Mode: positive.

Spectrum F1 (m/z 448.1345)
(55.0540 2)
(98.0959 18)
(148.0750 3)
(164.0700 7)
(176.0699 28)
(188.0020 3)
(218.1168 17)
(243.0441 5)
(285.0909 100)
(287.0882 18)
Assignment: Ranked ion formulas (unconfirmed): C23H21F3NO5+ (96% of fragment height). If C23H21F3NO5+: peaks explained: 287.0882 C16H15O5+, 98.0959 C6H12N+. Retention 12.3 min.

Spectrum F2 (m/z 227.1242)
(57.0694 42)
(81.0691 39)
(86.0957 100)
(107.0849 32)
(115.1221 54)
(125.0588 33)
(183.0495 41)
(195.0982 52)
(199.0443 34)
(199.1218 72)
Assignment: Mass differences fit CH4O to 195.0982. Fragments with one fitting formula: 115.1221 C6H15N2+, 86.0957 C5H12N+, 57.0694 C4H9+. Commonly read as 86.0957 (leucine or isoleucine immonium), though other structures fit. Retention 12.3 min.

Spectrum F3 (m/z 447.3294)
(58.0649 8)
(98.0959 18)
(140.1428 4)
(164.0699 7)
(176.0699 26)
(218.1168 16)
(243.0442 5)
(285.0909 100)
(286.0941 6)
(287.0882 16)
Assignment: Fragments with one fitting formula: 98.0959 C6H12N+, 58.0649 C3H8N+. Retention 12.3 min.

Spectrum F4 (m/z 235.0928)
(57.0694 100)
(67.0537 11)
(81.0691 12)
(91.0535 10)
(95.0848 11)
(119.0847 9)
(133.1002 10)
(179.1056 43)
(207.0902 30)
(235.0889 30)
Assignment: Ion formula probably C11H16NaO4+. Estimated probability 0.54. Retention 12.3 min.
Peaks: 133.1002 C10H13+; 119.0847 C9H11+; 95.0848 C7H11+; 91.0535 C7H7+; 81.0691 C6H9+; 67.0537 C5H7+; 57.0694 C4H9+

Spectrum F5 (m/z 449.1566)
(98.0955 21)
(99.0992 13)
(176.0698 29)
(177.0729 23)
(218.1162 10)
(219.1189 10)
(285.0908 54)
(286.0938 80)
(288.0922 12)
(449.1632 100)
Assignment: The ion is C23H28Cl2N3O2+. What was isolated is the M+1 isotope of that ion. Retention 12.3 min.

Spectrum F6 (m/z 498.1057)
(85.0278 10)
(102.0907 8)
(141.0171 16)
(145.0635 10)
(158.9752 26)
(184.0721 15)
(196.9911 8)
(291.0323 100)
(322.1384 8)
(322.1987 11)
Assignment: Fragments with one fitting formula: 141.0171 C6H5O4+, 102.0907 C5H12NO+, 85.0278 C4H5O2+. Ranked ion formulas (unconfirmed): C21H26NO9P2+ (91% of fragment height). Retention 12.3 min.

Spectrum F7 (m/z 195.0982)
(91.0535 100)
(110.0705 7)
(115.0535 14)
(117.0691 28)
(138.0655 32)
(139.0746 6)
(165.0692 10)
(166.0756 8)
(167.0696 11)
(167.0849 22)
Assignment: Ion formula probably C9H16NaO3+. May be an in-source fragment. Estimated probability 0.76. Retention 12.3 min.
Peaks: 139.0746 C8H11O2+ loss of CH5NaO; 117.0691 C9H9+ loss of H7NaO3; 91.0535 C7H7+

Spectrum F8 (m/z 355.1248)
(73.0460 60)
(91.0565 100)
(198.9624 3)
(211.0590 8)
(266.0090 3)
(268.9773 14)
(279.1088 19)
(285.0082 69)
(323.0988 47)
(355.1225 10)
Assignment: Ion formula probably C17H20N2NaO5+. This ion alone may not settle the call. Much of the strong signal is not assigned to this ion. Retention 12.3 min.

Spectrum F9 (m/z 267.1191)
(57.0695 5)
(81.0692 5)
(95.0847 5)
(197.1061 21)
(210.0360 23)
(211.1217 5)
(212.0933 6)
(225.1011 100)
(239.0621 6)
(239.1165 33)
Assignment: Fragments with one fitting formula: 95.0847 C7H11+, 57.0695 C4H9+. Retention 12.3 min.

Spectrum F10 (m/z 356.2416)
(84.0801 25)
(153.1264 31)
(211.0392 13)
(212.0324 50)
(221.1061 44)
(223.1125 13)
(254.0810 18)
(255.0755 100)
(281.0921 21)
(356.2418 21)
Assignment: The ion is C19H34NO5+. A better scan would help confirm this. Much of the strong signal is not assigned to this ion. Retention 12.3 min.

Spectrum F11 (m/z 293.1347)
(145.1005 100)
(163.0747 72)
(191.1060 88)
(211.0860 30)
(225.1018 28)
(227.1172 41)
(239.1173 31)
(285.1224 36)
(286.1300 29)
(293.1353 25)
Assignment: Ion formula probably C14H22NaO5+. A better scan would help confirm this. Estimated probability 0.77. Retention 12.3 min.
Peaks: 293.1353 C14H22NaO5+ precursor; 191.1060 C12H15O2+; 163.0747 C10H11O2+; 145.1005 C11H13+

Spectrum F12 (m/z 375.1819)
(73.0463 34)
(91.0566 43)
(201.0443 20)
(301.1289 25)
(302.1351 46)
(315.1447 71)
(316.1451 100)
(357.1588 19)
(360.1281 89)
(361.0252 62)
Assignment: The ion is C21H28ClN2O2+. Retention 12.3 min.

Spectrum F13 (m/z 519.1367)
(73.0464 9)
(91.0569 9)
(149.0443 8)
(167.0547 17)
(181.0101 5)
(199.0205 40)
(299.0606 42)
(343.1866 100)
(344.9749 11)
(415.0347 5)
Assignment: Fragments with one fitting formula: 167.0547 C6H7N4O2+, 149.0443 C6H5N4O+. Retention 12.3 min.

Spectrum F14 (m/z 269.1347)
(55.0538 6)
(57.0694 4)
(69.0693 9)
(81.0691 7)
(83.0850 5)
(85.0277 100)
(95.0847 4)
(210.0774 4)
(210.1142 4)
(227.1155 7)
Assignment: Ion formula probably C12H22NaO5+. The call may need more than this one scan. Estimated probability 0.75. Retention 12.3 min.
Peaks: 85.0277 C4H5O2+; 83.0850 C6H11+; 81.0691 C6H9+; 69.0693 C5H9+; 57.0694 C4H9+; 55.0538 C4H7+

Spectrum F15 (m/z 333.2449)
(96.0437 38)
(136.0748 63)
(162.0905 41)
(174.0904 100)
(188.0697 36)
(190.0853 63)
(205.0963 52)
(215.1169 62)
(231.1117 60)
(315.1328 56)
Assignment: The ion is C17H34NO5+. What was isolated is the M+1 isotope of that ion. Retention 12.3 min.

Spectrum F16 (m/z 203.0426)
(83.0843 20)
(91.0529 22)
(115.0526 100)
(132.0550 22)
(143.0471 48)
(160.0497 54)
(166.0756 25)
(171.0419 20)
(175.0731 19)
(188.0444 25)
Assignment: Unknown. Retention 12.3 min.

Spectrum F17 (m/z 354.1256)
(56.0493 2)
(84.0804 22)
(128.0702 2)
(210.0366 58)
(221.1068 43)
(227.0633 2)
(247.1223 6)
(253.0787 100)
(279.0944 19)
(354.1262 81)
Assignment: Ion C19H20N3O2S+, likely [M+H]+ of C19H19N3O2S; structure open. Retention 12.3 min.

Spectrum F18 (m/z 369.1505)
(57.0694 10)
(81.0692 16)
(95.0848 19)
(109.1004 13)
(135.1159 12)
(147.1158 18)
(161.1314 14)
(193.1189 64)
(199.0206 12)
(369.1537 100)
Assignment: Mass differences fit C6H8O6 to 193.1189. Fragments with one fitting formula: 161.1314 C12H17+, 147.1158 C11H15+, 135.1159 C10H15+, 109.1004 C8H13+, 95.0848 C7H11+, 81.0692 C6H9+, 57.0694 C4H9+. Ranked ion formulas (unconfirmed): C16H26NaO8+ (86% of fragment height). Retention 12.3 min.

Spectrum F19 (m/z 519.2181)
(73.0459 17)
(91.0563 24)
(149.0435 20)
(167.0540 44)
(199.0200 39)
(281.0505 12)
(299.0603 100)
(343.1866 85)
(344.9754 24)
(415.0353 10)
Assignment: Mass differences fit C6H8O6 to 343.1866. Fragments with one fitting formula: 149.0435 C5H9O5+. Retention 12.3 min.

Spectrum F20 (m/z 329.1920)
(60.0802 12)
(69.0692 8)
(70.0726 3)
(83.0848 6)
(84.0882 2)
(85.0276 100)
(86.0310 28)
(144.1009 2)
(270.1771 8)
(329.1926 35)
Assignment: Fragments with one fitting formula: 85.0276 C4H5O2+, 83.0848 C6H11+, 69.0692 C5H9+, 60.0802 C3H10N+. Commonly read as 85.0276 (the acylcarnitine marker), though other structures fit. Retention 12.3 min.

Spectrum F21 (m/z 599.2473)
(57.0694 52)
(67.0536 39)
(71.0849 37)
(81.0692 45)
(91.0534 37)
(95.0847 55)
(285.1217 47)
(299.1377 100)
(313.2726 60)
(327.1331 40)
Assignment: Ion C33H35N4O7+, likely [M+H]+ of C33H34N4O7; structure open. Likely class: Tetrapyrroles and derivatives. A better scan would help confirm this. Estimated probability 0.77. Retention 12.3 min.
Peaks: 327.1331 C21H17N3O+•; 299.1377 C17H19N2O3+; 285.1217 C16H17N2O3+; 95.0847 C7H11+; 91.0534 C7H7+; 81.0692 C6H9+; 71.0849 C5H11+; 67.0536 C5H7+; 57.0694 C4H9+

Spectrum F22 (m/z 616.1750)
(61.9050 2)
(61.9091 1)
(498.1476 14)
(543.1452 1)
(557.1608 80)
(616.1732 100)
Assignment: Ranked ion formulas (unconfirmed): C28H30N3O13+ (85% of fragment height). Retention 12.4 min.

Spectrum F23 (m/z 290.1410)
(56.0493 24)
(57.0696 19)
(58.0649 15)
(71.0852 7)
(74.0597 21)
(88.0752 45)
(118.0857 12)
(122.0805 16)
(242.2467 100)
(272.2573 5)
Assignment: Ion C13H24NO4S+, likely [M+H]+ of C13H23NO4S; structure open. Likely class: Carboxylic acids and derivatives. A better scan would help confirm this. Estimated probability 0.91. Retention 12.4 min.
Peaks: 122.0805 C4H12NO3+; 118.0857 C5H12NO2+; 88.0752 C4H10NO+; 74.0597 C3H8NO+; 71.0852 C5H11+; 58.0649 C3H8N+; 57.0696 C4H9+; 56.0493 C3H6N+
Chance of each structure for C13H23NO4S [M+H]+: COC(=O)CCCCCCCC1NC(C(=O)O)CS1 (in silico), p=17%; none of these, p=83%

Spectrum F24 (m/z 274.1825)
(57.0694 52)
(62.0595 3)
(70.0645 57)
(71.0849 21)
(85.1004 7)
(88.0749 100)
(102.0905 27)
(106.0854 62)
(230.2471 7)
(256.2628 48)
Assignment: Ranked ion formulas (unconfirmed): C14H28NO2S+ (81% of fragment height). If right, neutral C14H27NO2S, [M+H]+. If C14H28NO2S+: main product ions: 106.0854 C4H12NO2+, 102.0905 C5H12NO+, 88.0749 C4H10NO+, 85.1004 C6H13+, 71.0849 C5H11+, 70.0645 C4H8N+, 57.0694 C4H9+. Retention 12.4 min.

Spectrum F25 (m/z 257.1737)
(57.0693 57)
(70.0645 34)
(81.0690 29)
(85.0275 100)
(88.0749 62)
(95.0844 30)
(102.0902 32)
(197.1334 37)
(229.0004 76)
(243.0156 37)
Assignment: Fragments with one fitting formula: 95.0844 C7H11+, 85.0275 C4H5O2+, 81.0690 C6H9+, 70.0645 C4H8N+, 57.0693 C4H9+. Commonly read as 70.0645 (proline immonium), though other structures fit. Retention 12.4 min.

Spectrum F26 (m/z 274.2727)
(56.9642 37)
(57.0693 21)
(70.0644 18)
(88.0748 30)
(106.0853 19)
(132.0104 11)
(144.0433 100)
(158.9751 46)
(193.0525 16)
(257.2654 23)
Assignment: The ion is C16H36NO2+. Retention 12.4 min.

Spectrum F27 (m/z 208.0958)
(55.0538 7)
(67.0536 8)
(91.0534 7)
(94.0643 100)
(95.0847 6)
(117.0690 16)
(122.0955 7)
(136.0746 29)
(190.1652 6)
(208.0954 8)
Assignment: [M+H]+ of C11H13NO3, probably ethyl 4-acetamidobenzoate, CCOC(=O)c1ccc(NC(C)=O)cc1. Likely class: Benzene and substituted derivatives. Estimated probability 0.74. Retention 12.4 min.
Peaks: 208.0954 C11H14NO3+ precursor; 136.0746 C8H10NO+ from *c1ccc(NC(C)=O)cc1; 122.0955 C8H12N+ loss of C3H2O3; 117.0690 C9H9+ loss of C2H5NO3; 95.0847 C7H11+; 94.0643 C6H8N+; 91.0534 C7H7+; 67.0536 C5H7+; 55.0538 C4H7+
Chance of each structure for C11H13NO3 [M+H]+: ethyl 4-acetamidobenzoate, CCOC(=O)c1ccc(NC(C)=O)cc1, p=74%; none of these, p=26%

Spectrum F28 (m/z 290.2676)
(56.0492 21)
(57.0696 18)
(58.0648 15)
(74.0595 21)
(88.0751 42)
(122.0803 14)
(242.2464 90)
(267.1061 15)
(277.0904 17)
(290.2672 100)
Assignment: Ion C16H36NO3+, likely [M+H]+ of C16H35NO3; structure open. Likely class: Organonitrogen compounds. Estimated probability 0.86. Retention 12.4 min.
Peaks: 290.2672 C16H36NO3+ precursor; 242.2464 C15H32NO+ loss of CH4O2; 122.0803 C4H12NO3+; 88.0751 C4H10NO+; 74.0595 C3H8NO+; 58.0648 C3H8N+; 57.0696 C4H9+; 56.0492 C3H6N+
Chance of each structure for C16H35NO3 [M+H]+: N,N-bis(2-hydroxyethyl)dodecan-1-amine oxide, CCCCCCCCCCCC[N+]([O-])(CCO)CCO, p=49%; none of these, p=51%

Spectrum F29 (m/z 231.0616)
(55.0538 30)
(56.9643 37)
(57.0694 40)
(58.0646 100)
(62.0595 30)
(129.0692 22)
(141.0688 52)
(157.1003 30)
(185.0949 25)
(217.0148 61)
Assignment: Ion formula probably C11H12NaO4+. Retention 12.4 min.

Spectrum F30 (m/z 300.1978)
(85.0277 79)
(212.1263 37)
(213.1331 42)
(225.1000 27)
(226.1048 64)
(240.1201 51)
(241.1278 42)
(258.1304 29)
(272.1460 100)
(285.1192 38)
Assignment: The ion is C16H30NO2S+. A better scan would help confirm this. Retention 12.4 min.

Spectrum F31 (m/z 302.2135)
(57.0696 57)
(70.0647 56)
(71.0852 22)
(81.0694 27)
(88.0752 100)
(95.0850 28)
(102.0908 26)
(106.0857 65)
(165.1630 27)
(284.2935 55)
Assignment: Ranked ion formulas (unconfirmed): C16H32NO2S+ (90% of fragment height). If right, neutral C16H31NO2S, [M+H]+. If C16H32NO2S+: peaks explained: 165.1630 C12H21+, 106.0857 C4H12NO2+, 102.0908 C5H12NO+, 95.0850 C7H11+, 88.0752 C4H10NO+, 81.0694 C6H9+, 71.0852 C5H11+, 70.0647 C4H8N+, 57.0696 C4H9+. Retention 12.4 min.

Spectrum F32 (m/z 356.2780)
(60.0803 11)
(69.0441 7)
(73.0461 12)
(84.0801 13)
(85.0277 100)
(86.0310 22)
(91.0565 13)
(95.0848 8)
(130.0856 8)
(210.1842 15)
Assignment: Tentatively the lipid CAR 13:1 (C20H37NO4, [M+H]+). Estimated probability 0.52. Retention 12.4 min.
Peaks: 210.1842 C13H24NO+; 130.0856 C6H12NO2+; 95.0848 C7H11+; 85.0277 C4H5O2+; 84.0801 C5H10N+; 60.0803 C3H10N+

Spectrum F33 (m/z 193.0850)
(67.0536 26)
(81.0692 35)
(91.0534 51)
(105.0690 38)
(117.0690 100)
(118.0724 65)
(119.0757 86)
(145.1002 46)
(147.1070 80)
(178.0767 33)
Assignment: Ion formula probably C11H13O3+. Estimated probability 0.70. Retention 12.4 min.
Peaks: 117.0690 C9H9+ loss of C2H4O3; 105.0690 C8H9+ loss of C3H4O3; 91.0534 C7H7+; 81.0692 C6H9+; 67.0536 C5H7+

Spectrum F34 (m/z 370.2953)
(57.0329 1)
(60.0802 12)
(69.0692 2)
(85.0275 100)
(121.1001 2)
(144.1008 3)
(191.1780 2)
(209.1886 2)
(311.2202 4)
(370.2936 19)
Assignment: Ion C21H40NO4+, likely [M]+ of C21H40NO4; structure open. Likely class: Fatty Acyls. Estimated probability 0.89. Retention 12.4 min.
Peaks: 370.2936 C21H40NO4+ precursor; 85.0275 C4H5O2+; 60.0802 C3H10N+

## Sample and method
Organism or sample type: Homo sapiens
Instrument: Orbitrap Fusion Lumos
Study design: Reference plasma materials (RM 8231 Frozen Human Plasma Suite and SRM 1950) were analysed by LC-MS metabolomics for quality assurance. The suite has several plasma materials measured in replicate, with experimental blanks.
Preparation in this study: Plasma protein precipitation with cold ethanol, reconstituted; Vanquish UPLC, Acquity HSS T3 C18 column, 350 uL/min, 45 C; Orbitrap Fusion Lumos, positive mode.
This injection: group: suite 2 material A; method: C18 HSS T3, positive mode; extract: cold ethanol protein precipitation; material: plasma (NIST RM 8231 suite)
Data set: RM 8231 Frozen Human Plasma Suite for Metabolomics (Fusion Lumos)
